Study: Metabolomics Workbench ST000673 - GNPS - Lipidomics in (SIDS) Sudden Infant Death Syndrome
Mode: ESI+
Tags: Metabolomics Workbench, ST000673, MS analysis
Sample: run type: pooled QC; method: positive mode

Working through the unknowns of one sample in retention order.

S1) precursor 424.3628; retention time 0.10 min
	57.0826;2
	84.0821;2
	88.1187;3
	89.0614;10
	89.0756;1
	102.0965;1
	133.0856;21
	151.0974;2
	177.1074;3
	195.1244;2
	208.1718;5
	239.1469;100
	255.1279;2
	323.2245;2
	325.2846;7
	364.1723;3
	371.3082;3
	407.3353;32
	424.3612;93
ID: Ion formula probably C22H50NO6+. The call may need more than this one scan.

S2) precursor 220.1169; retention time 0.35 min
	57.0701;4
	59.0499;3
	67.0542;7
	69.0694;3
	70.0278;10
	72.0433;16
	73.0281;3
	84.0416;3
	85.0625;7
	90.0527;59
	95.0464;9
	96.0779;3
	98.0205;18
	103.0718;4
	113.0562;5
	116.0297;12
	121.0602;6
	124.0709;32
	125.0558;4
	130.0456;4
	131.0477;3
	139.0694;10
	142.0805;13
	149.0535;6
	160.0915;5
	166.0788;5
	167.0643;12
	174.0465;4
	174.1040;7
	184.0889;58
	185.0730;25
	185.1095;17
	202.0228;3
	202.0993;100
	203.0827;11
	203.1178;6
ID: Low-mass fragments fit 70.0278 C3H4NO+, 67.0542 C5H7+.

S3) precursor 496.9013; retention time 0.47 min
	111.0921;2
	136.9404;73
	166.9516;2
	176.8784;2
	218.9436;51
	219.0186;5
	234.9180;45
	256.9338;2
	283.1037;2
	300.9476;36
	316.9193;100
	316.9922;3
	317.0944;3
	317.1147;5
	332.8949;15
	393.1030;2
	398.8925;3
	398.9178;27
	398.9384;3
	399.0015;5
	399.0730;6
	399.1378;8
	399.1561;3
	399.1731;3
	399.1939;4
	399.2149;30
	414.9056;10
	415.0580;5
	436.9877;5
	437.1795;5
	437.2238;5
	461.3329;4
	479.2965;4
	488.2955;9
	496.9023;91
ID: Likely inorganic or metal-containing ion. Estimated probability 0.80.

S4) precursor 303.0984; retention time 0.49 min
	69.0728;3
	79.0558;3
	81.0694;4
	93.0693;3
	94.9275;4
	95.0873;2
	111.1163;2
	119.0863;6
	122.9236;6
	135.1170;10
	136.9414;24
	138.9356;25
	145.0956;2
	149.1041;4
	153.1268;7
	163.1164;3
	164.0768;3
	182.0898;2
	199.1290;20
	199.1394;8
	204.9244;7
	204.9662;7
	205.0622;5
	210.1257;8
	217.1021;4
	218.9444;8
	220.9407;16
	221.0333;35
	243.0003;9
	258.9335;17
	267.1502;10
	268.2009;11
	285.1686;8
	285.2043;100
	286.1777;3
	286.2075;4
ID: Low-mass fragments fit 135.1170 C10H15+, 119.0863 C9H11+.

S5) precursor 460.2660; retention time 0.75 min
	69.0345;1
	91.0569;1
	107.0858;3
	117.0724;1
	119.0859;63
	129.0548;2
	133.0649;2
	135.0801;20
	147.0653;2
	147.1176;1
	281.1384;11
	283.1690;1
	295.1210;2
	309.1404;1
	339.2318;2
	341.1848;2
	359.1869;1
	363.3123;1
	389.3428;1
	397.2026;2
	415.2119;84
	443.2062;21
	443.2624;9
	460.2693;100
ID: Ion formula probably C26H38NO6+. Estimated probability 0.59.
Peak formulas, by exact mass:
107.0858 C8H11+
119.0859 C9H11+
135.0801 C9H11O+
281.1384 C15H21O5+
415.2119 C24H31O6+ (C2H7N lost)
460.2693 C26H38NO6+ precursor

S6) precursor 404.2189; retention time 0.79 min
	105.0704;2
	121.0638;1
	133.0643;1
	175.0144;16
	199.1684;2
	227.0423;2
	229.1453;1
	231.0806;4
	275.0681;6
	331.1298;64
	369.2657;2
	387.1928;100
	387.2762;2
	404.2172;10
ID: Likely metal adduct ion. Estimated probability 0.57.

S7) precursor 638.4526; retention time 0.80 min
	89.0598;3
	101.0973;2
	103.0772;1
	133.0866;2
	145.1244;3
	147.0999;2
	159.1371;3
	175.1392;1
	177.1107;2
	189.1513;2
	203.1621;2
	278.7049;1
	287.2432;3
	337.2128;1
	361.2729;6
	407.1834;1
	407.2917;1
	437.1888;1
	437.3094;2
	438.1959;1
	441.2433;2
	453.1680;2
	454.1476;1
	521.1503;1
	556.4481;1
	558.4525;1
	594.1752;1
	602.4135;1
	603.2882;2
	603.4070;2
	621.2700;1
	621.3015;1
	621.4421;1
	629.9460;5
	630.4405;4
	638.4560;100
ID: Low-mass fragments fit 133.0866 C6H13O3+, 89.0598 C4H9O2+. Possible markers: 133.0866 (polyethylene glycol unit), 89.0598 (polyethylene glycol unit).

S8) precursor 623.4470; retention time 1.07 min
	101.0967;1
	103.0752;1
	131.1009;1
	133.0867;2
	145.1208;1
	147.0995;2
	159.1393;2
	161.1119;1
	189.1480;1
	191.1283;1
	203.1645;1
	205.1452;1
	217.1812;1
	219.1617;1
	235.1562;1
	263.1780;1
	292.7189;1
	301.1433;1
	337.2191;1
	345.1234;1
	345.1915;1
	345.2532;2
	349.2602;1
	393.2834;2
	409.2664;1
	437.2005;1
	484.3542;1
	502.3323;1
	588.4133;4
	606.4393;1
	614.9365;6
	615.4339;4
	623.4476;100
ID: Ion formula probably C31H63N2O10+. This ion alone may not settle the call.

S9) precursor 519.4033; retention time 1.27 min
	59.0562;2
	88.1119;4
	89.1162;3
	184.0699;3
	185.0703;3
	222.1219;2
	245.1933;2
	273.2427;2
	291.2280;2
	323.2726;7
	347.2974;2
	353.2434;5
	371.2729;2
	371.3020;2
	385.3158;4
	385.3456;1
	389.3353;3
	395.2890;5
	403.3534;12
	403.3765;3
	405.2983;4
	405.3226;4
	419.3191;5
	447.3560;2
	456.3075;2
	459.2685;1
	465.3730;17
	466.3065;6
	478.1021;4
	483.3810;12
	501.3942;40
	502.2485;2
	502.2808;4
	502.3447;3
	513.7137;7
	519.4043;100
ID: Ion formula probably C32H55O5+. Estimated probability 0.54.
Peak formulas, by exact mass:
273.2427 C16H33O3+
403.3765 C24H51O4+
405.2983 C25H41O4+
465.3730 C32H49O2+ (3 H2O lost)
483.3810 C32H51O3+ (2 H2O lost)
501.3942 C32H53O4+ (H2O lost)
519.4043 C32H55O5+ precursor

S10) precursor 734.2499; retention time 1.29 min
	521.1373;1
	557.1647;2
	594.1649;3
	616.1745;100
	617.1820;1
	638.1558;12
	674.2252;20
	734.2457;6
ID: Candidate ion formulas, none certain: C31H44NO19+ (100% of fragment height).

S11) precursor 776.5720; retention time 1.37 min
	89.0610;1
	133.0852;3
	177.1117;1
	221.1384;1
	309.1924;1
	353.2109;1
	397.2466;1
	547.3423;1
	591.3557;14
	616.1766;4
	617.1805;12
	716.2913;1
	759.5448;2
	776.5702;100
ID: Ion formula probably C38H82NO14+. The call may need more than this one scan. Estimated probability 0.67.
Peak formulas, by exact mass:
133.0852 C6H13O3+
177.1117 C8H17O4+
309.1924 C14H29O7+
353.2109 C23H29O3+
591.3557 C26H55O14+
759.5448 C38H79O14+ (NH3 lost)
776.5702 C38H82NO14+ precursor
Candidates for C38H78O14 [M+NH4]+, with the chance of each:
CCCCCCCCCCCCOCCOCCOCCOCCOCCOCCOCCOCCOCCOCCOCCOCCOCCO 0.23
none of these 0.77

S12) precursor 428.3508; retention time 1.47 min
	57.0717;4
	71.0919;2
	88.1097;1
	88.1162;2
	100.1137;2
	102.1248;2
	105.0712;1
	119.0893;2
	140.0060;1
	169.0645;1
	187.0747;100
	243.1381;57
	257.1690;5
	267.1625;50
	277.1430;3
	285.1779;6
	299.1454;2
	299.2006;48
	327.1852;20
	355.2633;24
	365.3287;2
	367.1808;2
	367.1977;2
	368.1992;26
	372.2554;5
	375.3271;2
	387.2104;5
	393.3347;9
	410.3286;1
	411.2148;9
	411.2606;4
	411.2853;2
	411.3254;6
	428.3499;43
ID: Candidate ion formulas, none certain: C28H46NO2+ (47% of fragment height). The first would be C28H45NO2 as [M+H]+. If C28H46NO2+: peaks explained: 411.3254 C28H43O2+, 355.2633 C24H35O2+, 299.2006 C20H27O2+, 243.1381 C16H19O2+, 187.0747 C12H11O2+.

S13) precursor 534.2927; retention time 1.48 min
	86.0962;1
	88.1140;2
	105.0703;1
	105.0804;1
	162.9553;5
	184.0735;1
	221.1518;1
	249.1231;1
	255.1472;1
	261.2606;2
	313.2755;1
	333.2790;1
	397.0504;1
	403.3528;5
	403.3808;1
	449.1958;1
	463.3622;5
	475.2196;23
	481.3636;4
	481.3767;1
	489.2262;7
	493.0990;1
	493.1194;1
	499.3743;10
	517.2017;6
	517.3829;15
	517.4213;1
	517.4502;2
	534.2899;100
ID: Losses from the precursor: C3H9N to 475.2196. Low-mass fragments fit 86.0962 C5H12N+.

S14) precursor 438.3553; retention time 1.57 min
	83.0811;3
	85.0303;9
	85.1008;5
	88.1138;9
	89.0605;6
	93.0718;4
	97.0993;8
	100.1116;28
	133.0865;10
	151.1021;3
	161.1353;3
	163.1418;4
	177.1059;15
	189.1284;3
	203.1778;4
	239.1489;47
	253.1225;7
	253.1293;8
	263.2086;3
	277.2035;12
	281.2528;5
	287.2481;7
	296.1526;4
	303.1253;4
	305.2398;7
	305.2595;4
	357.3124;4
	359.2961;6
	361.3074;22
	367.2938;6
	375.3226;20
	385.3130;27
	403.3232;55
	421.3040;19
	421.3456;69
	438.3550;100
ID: Low-mass fragments fit 133.0865 C6H13O3+, 100.1116 C6H14N+, 89.0605 C4H9O2+, 85.1008 C6H13+.

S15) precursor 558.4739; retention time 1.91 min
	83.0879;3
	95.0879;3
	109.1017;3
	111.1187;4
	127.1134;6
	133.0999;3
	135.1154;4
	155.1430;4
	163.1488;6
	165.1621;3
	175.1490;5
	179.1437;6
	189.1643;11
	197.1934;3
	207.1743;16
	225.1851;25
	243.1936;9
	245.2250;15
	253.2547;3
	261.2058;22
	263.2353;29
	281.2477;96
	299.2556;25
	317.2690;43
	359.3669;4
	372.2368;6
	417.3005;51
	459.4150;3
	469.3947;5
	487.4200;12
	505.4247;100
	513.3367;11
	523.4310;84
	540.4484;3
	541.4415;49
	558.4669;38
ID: Ion formula probably C32H64NO6+. Estimated probability 0.89.
Peak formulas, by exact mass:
163.1488 C12H19+
175.1490 C13H19+
179.1437 C12H19O+
189.1643 C14H21+
207.1743 C14H23O+
225.1851 C14H25O2+
245.2250 C18H29+
261.2058 C14H29O4+
263.2353 C18H31O+
281.2477 C18H33O2+
317.2690 C18H37O4+
505.4247 C32H57O4+ (2 H2O + NH3 lost)
558.4669 C32H64NO6+ precursor

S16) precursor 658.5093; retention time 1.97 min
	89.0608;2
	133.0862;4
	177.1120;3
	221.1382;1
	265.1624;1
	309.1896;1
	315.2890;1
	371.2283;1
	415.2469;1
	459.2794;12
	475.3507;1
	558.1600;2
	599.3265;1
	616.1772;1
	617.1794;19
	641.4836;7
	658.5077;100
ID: Ion formula probably C33H72NO11+. Estimated probability 0.71.
Peak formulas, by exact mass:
133.0862 C6H13O3+
177.1120 C8H17O4+
221.1382 C10H21O5+
315.2890 C19H39O3+
459.2794 C20H43O11+
641.4836 C33H69O11+ (NH3 lost)
658.5077 C33H72NO11+ precursor
Candidates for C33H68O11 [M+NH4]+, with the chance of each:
CCCCCCCCCCCC(C)OCCOCCOCCOCCOCCOCCOCCOCCOCCOCCO 0.27
C13-Alcohol-10-ethoxylate, CCCCCCCCCCCCCOCCOCCOCCOCCOCCOCCOCCOCCOCCOCCO 0.10
none of these 0.63
